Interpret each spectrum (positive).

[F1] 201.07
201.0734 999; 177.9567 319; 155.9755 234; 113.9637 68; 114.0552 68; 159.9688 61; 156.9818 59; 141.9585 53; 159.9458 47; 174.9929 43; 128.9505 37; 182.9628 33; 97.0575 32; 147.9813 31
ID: Likely inorganic or metal-containing ion. (p = 0.80). RT 0.4 min.

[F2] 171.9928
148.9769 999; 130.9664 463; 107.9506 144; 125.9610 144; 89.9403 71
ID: Likely inorganic or metal-containing ion. (p = 0.80). RT 0.4 min.

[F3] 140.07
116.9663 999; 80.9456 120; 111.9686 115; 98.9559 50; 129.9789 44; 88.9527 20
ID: Likely inorganic or metal-containing ion. (p = 0.80). RT 0.4 min.

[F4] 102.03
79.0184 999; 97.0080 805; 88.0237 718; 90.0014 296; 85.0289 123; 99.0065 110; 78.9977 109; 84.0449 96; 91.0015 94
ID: Low-mass fragments fit 85.0289 C4H5O2+. RT 0.4 min.

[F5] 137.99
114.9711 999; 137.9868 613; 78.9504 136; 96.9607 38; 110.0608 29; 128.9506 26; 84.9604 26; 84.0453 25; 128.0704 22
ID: Likely inorganic or metal-containing ion. (p = 0.80). RT 0.4 min.

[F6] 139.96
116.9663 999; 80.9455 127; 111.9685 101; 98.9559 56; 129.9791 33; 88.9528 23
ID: Likely inorganic or metal-containing ion. (p = 0.80). RT 0.4 min.

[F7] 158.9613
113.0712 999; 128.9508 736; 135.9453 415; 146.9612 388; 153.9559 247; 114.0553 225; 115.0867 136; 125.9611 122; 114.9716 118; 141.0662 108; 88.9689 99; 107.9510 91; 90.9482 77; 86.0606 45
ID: Probably not a sample metabolite as such: iron adduct ion, FeC3H5NO3+. (p = 0.95). RT 0.5 min.

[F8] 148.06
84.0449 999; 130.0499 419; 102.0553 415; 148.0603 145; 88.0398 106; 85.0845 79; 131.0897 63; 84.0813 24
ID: Low-mass fragments fit 130.0499 C5H8NO3+, 102.0553 C4H8NO2+, 88.0398 C3H6NO2+, 84.0449 C4H6NO+. Often a marker: 84.0449 (glutamate or glutamine fragment); isomers are possible. RT 0.5 min.

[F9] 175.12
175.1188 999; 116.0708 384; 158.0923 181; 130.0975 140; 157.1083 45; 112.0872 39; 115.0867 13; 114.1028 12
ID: Low-mass fragments fit 158.0923 C6H12N3O2+, 157.1083 C6H13N4O+, 130.0975 C5H12N3O+, 116.0708 C5H10NO2+. RT 0.5 min.

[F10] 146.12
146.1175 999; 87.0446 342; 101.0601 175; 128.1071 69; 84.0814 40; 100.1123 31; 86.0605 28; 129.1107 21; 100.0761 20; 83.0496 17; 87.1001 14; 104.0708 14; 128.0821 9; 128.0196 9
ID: Low-mass fragments fit 87.0446 C4H7O2+, 84.0814 C5H10N+. RT 0.5 min.

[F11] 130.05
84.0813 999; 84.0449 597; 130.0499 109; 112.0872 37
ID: Low-mass fragments fit 84.0449 C4H6NO+. Often a marker: 84.0449 (glutamate or glutamine fragment); isomers are possible. RT 0.5 min.

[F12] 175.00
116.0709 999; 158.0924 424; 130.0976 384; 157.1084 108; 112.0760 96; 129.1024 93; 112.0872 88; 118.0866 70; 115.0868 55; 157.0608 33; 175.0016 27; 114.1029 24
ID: Unassigned. RT 0.5 min.

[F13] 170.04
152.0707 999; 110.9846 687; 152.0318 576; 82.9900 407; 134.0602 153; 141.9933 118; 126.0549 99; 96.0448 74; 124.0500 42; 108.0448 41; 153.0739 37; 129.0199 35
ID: Low-mass fragments fit 96.0448 C5H6NO+. RT 0.5 min.

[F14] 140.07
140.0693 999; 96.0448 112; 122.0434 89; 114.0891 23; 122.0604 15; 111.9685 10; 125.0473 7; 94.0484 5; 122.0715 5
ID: Low-mass fragments fit 122.0604 C7H8NO+, 96.0448 C5H6NO+. RT 0.5 min.

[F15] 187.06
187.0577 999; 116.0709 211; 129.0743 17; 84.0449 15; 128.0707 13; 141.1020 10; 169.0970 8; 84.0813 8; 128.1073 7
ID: Low-mass fragments fit 84.0449 C4H6NO+. RT 0.5 min.

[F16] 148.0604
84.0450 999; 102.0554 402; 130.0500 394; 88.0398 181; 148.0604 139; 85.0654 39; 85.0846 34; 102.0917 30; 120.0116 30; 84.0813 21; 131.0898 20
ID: Low-mass fragments fit 130.0500 C5H8NO3+, 102.0554 C4H8NO2+, 88.0398 C3H6NO2+, 84.0450 C4H6NO+. Often a marker: 84.0450 (glutamate or glutamine fragment); isomers are possible. RT 0.6 min.

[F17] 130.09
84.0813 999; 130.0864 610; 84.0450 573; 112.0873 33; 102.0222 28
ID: Not annotated. RT 0.6 min.

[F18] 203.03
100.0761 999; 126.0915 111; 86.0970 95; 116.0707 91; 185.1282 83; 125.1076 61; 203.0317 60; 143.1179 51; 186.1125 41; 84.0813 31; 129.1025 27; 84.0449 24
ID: Unassigned. RT 0.6 min.

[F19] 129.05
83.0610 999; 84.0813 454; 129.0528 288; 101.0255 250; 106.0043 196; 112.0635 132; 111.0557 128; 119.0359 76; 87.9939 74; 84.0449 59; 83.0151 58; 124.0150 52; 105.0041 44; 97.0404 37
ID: Low-mass fragments fit 83.0610 C4H7N2+. RT 0.6 min.

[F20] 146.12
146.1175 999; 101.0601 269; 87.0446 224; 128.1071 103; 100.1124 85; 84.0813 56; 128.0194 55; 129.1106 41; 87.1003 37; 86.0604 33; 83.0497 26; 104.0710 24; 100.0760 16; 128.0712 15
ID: Low-mass fragments fit 87.0446 C4H7O2+, 84.0813 C5H10N+. Often a marker: 84.0813 (lysine or pipecolate immonium); isomers are possible. RT 0.6 min.

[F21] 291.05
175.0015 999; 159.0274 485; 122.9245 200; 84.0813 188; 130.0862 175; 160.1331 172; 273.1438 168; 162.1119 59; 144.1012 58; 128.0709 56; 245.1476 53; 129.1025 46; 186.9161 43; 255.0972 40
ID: Low-mass fragments fit 128.0709 C6H10NO2+, 84.0813 C5H10N+. Often a marker: 84.0813 (lysine or pipecolate immonium); isomers are possible. RT 0.6 min.

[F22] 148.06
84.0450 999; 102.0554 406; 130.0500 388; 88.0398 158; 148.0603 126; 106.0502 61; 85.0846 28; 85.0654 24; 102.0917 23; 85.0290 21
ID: Low-mass fragments fit 130.0500 C5H8NO3+, 106.0502 C3H8NO3+, 102.0554 C4H8NO2+, 88.0398 C3H6NO2+, 84.0450 C4H6NO+. Often a marker: 84.0450 (glutamate or glutamine fragment); isomers are possible. RT 0.6 min.

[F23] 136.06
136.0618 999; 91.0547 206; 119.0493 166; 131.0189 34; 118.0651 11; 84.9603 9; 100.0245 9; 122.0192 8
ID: No annotation. RT 0.7 min.

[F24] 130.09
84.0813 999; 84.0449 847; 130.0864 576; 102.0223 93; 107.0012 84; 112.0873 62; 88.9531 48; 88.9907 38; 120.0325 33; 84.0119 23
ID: Unassigned. RT 0.7 min.

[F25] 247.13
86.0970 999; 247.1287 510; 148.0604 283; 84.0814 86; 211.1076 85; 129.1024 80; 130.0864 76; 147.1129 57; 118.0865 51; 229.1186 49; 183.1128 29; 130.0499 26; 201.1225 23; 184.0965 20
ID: Low-mass fragments fit 147.1129 C6H15N2O2+, 130.0864 C6H12NO2+, 129.1024 C6H13N2O+, 118.0865 C5H12NO2+, 86.0970 C5H12N+, 84.0814 C5H10N+. Often a marker: 86.0970 (leucine or isoleucine immonium); isomers are possible. RT 0.7 min.

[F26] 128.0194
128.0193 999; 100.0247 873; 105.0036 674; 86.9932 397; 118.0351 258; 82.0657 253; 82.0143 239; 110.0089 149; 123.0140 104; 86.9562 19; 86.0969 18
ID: Probably not a sample metabolite as such: magnesium adduct ion, MgC3H6NO3+. (p = 0.67). RT 0.7 min.

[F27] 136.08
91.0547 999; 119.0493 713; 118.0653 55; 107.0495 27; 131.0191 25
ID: No annotation. RT 0.7 min.

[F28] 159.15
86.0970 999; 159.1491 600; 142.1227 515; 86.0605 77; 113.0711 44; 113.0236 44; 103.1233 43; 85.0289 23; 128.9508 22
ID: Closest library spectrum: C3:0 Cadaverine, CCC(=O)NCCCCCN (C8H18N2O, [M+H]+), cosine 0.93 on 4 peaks; too weak to name it. Low-mass fragments fit 86.0970 C5H12N+, 86.0605 C4H8NO+. Often a marker: 86.0970 (leucine or isoleucine immonium); isomers are possible. RT 0.7 min.

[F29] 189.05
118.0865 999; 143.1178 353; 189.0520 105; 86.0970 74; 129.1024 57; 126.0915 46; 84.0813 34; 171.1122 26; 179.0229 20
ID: No annotation. RT 0.7 min.

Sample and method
Organism or sample type: Homo sapiens
MS platform: Q Exactive
Study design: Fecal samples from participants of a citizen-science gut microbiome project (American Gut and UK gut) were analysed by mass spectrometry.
Sample metadata: material: feces; method: Q Exactive
Study: AMG SeedGrant
